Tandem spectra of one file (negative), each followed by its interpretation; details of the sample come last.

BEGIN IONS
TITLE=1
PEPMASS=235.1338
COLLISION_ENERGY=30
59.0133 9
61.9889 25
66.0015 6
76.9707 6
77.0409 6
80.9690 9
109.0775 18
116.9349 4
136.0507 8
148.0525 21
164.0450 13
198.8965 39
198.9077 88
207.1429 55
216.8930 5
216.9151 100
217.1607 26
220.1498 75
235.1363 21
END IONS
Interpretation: Low-mass fragments fit 59.0133 C2H3O2-. Formula: undetermined. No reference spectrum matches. The spectrum may be mixed. RT 5 s.

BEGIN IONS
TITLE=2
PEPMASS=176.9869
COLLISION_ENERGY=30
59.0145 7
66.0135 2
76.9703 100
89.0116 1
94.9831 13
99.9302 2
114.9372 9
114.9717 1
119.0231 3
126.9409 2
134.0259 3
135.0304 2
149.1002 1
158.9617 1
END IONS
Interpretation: Low-mass fragments fit 59.0145 C2H3O2-. Formula candidates: C5H5O5S-, score 0.09. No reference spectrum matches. The spectrum may be mixed. RT 4 s.

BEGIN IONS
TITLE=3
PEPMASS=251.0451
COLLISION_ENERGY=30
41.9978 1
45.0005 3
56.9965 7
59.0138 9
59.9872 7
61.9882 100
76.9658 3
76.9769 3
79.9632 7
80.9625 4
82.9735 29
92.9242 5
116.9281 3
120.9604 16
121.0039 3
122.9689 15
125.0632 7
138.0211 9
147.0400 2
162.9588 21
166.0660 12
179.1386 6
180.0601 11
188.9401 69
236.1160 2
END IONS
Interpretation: Likely inorganic or metal-containing ion. The spectrum may be mixed. RT 6 s.

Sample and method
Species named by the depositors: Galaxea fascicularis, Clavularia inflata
Acquired on: ABI Sciex 6600 TripleTOF
Study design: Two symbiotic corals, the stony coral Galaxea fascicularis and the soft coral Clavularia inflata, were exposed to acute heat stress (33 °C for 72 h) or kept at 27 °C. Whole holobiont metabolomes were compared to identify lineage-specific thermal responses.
Preparation in this study: Frozen holobiont ground, extracted with methanol/acetonitrile/water (2:2:1), dried, reconstituted in acetonitrile/water; HILIC (BEH Amide) LC-MS/MS on TripleTOF 6600, IDA, positive and negative modes.
Material: whole coral holobiont
Time: 72 h
Treatment: control (27 °C)
Method: HILIC, negative mode
Dataset: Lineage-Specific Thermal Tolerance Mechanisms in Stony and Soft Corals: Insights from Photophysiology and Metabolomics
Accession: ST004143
